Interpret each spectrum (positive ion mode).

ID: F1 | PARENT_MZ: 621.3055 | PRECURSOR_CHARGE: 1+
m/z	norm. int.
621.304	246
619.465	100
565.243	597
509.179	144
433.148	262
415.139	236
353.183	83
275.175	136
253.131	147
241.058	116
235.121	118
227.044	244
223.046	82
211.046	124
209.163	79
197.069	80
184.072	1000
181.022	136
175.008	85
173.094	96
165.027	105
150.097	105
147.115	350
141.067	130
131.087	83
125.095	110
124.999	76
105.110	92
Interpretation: Neutral losses: C4H8 to 565.243. Retention time: 10.1 min. CE 47.

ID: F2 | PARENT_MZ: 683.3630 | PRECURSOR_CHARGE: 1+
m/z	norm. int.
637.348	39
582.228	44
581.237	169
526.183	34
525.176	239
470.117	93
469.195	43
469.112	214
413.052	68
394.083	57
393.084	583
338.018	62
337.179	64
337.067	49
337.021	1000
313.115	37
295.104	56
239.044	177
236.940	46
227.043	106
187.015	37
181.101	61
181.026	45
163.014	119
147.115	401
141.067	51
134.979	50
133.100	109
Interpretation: By mass alone: 147.115 C11H15+, 133.100 C10H13+. Retention time: 10.1 min. CE 52.2.

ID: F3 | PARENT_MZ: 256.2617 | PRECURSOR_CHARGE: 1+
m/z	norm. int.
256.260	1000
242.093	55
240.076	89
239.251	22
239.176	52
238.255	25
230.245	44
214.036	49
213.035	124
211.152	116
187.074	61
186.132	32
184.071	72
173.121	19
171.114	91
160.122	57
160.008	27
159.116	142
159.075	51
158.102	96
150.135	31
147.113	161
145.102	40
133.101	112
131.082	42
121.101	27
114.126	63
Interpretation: No annotation. Retention time: 9.9 min. CE 18.

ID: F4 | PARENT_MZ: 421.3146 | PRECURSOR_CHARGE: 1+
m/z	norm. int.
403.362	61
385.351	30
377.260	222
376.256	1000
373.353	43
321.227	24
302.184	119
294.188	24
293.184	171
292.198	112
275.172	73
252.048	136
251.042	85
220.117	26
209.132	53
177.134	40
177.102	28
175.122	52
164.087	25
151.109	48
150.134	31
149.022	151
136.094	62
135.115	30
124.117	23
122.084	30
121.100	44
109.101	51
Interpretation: Neutral losses: C2H7N to 376.256. By mass alone: 109.101 C8H13+. Candidate ion formulas, none certain: C23H41N4O3+ (score 0.18, explains 57%). Retention time: 10.0 min. CE 31.

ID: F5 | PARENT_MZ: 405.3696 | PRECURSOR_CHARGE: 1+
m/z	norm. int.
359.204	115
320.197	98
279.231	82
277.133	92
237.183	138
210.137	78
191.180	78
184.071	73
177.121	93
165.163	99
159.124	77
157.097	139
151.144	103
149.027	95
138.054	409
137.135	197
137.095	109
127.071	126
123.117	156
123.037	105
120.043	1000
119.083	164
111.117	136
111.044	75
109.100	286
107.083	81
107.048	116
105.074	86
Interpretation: By mass alone: 165.163 C12H21+, 137.095 C9H13O+, 111.117 C8H15+, 111.044 C6H7O2+, 109.100 C8H13+. Retention time: 10.1 min. CE 30.

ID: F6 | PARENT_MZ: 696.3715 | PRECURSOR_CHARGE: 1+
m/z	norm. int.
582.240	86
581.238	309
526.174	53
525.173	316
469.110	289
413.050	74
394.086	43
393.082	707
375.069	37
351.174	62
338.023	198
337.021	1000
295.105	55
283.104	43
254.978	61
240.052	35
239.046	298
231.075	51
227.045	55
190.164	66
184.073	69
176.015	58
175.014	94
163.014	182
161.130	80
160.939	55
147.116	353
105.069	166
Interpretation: By mass alone: 147.116 C11H15+, 105.069 C8H9+. Retention time: 10.0 min. CE 53.

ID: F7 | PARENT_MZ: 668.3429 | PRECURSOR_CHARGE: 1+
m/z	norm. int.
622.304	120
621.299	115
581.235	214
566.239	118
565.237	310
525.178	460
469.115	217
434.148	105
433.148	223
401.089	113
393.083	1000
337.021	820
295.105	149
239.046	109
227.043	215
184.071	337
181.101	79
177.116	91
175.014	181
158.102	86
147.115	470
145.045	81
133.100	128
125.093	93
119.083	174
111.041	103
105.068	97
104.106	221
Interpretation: By mass alone: 133.100 C10H13+, 104.106 C5H14NO+. Retention time: 9.9 min. CE 51.

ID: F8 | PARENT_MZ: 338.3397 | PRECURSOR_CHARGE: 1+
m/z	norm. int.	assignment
338.338	288	C22H44NO+ precursor
322.159	95
321.312	87	C22H41O+
252.268	98	C17H34N+
251.238	85
233.070	81
198.184	178	C12H24NO+
181.148	138
167.141	115	C11H19O+
163.146	95	C12H19+
149.130	250
142.120	154
139.109	241
135.117	538	C10H15+
128.105	266	C7H14NO+
125.141	171
125.094	329
121.100	464	C9H13+
114.090	1000	C6H12NO+
112.112	118	C7H14N+
111.116	729	C8H15+
111.078	269
110.106	128
109.100	743	C8H13+
107.085	771	C8H11+
102.081	116
100.112	202	C6H14N+
100.075	843	C5H10NO+
Interpretation: A weak lead: FA 22:1 amide, C22H43NO, [M+H]+. Confidence 0.51. Retention time: 10.2 min. CE 24.6.

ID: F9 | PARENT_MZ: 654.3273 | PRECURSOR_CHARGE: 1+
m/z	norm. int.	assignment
581.237	256	C29H43O8P2+
525.174	226	C25H35O8P2+
469.114	177	C21H27O8P2+
413.049	103
393.082	589	C15H23O8P2+
389.127	59
338.026	53
337.021	1000	C11H15O8P2+
313.115	72
285.180	49	C12H30O5P+
283.103	78
260.991	78	C5H11O8P2+
239.049	102
227.046	85	C10H12O4P+
215.175	87
198.136	53
187.012	48
184.072	234	C5H15NO4P+
181.031	51
163.016	97
147.116	647	C11H15+
141.068	64	C4H14O3P+
133.100	56	C10H13+
132.090	58
124.999	92	C2H6O4P+
110.067	76
109.064	125	C7H9O+
105.068	91
Interpretation: Best ion formula, uncertain: C33H54NO8P2+. Confidence 0.59. Retention time: 10.0 min. CE 50.

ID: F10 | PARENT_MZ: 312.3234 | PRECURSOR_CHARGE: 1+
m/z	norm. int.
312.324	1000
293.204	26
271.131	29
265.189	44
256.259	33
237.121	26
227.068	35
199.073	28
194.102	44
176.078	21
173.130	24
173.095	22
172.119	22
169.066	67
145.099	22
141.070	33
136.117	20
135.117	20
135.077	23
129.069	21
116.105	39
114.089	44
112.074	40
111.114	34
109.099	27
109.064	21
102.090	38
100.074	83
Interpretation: Best ion formula, uncertain: C20H42NO+. This scan alone may not settle the call. Retention time: 10.1 min. CE 23.

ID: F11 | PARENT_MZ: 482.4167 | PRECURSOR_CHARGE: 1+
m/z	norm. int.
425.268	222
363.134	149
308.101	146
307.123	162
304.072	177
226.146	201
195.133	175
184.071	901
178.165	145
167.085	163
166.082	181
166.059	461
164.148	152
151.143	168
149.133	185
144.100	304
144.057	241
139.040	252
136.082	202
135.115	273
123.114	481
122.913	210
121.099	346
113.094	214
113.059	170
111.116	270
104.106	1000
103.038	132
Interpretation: By mass alone: 135.115 C10H15+, 113.059 C6H9O2+, 111.116 C8H15+, 104.106 C5H14NO+, 103.038 C4H7O3+. Retention time: 10.1 min. CE 36.

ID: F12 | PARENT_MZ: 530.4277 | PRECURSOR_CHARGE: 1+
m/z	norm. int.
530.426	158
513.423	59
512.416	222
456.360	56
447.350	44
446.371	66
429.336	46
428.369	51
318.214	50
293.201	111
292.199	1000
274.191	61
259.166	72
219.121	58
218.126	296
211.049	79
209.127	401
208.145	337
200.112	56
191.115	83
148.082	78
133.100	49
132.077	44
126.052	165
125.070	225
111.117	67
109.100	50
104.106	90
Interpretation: Neutral losses: H2O to 512.416. Candidate ion formulas, none certain: C32H56N3O3+ (score 0.70, explains 70%). Top candidate: [M+H]+ of C32H55N3O3. Under C32H56N3O3+: fragment formulas: 512.416 C32H54N3O2+, 446.371 C27H48N3O2+, 318.214 C18H28N3O2+, 292.199 C16H26N3O2+, 218.126 C12H16N3O+, 209.127 C11H17N2O2+, 133.100 C10H13+, 125.070 C6H9N2O+, 109.100 C8H13+, 104.106 C5H14NO+. Retention time: 10.1 min. CE 40.

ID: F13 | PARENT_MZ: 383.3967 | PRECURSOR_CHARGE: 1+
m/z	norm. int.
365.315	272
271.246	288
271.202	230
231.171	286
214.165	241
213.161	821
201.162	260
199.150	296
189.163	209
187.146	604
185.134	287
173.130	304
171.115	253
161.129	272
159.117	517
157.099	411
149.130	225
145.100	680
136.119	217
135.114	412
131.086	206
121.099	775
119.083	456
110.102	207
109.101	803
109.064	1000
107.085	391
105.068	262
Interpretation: By mass alone: 171.115 C13H15+, 145.100 C11H13+, 109.101 C8H13+, 107.085 C8H11+. The spectrum may be mixed. Retention time: 10.2 min. CE 28.

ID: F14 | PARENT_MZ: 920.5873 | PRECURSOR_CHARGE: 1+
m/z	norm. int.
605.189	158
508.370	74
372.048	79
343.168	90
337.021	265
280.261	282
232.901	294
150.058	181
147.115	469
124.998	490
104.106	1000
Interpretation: By mass alone: 147.115 C11H15+, 104.106 C5H14NO+. Retention time: 10.0 min. CE 71.

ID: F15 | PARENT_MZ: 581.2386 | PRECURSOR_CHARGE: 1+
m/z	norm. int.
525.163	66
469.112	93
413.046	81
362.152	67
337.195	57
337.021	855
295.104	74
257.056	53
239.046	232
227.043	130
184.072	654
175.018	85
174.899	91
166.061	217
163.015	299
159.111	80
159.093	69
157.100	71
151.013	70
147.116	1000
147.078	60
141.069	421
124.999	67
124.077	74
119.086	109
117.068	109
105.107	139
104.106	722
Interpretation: By mass alone: 157.100 C12H13+, 147.116 C11H15+, 141.069 C11H9+, 117.068 C9H9+, 104.106 C5H14NO+. Retention time: 10.0 min. CE 44.

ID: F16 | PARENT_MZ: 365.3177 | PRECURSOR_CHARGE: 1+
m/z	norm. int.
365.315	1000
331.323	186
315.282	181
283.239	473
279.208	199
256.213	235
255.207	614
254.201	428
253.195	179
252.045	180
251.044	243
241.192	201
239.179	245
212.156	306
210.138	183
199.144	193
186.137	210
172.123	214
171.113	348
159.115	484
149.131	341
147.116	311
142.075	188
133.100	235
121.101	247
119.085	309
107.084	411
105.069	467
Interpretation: By mass alone: 159.115 C12H15+, 149.131 C11H17+, 147.116 C11H15+, 133.100 C10H13+, 121.101 C9H13+, 119.085 C9H11+, 105.069 C8H9+. Retention time: 10.1 min. CE 27.

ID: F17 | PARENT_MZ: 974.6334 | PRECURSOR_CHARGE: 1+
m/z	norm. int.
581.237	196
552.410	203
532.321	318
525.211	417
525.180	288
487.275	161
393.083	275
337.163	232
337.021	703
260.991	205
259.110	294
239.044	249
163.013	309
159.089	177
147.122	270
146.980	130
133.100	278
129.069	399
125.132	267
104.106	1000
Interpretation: By mass alone: 133.100 C10H13+, 129.069 C10H9+, 125.132 C9H17+, 104.106 C5H14NO+. Retention time: 10.0 min. CE 76.

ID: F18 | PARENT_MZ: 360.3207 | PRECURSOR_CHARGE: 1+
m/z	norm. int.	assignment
313.246	201
268.297	205	C18H38N+
249.066	235
248.168	182
233.150	212
205.193	153	C15H25+
203.175	192
201.109	211
177.163	283	C13H21+
175.147	229	C13H19+
163.147	361	C12H19+
161.130	333
159.113	153
147.115	358	C11H15+
145.099	172
141.087	168
138.133	224
135.114	462
131.084	310
129.018	200
121.100	975	C9H13+
120.087	196
119.085	484	C9H11+
111.114	168
110.103	221
109.100	238	C8H13+
107.084	1000	C8H11+
105.068	527
Interpretation: A weak lead: FA 22:1 amide, C22H43NO, [M+Na]+. Another ion of the same compound would help confirm this. Confidence 0.86. Retention time: 10.1 min. CE 26.

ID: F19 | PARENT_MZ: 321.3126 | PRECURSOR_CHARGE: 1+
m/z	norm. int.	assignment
303.311	124
302.290	57
302.139	60
301.179	83
266.244	54
249.156	58
239.235	187	C16H31O+
238.165	80
221.225	117	C16H29+
217.079	137
179.177	209
163.146	234	C12H19+
154.120	55
151.143	59
149.133	68
149.108	57
139.113	114
137.132	277	C10H17+
135.116	278	C10H15+
125.131	196
125.092	193
123.115	747	C9H15+
121.100	528	C9H13+
111.114	486
111.081	60
109.101	1000	C8H13+
109.067	125
107.085	68	C8H11+
Interpretation: Likely formula C22H40O ([M+H]+, ion C22H41O+). Confidence 0.76. Retention time: 10.1 min. CE 23.

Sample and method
Sample origin: Homo sapiens
Instrument: Agilent 6550 QTOF
Method: RPLC positive mode
Material: follicular fluid
Run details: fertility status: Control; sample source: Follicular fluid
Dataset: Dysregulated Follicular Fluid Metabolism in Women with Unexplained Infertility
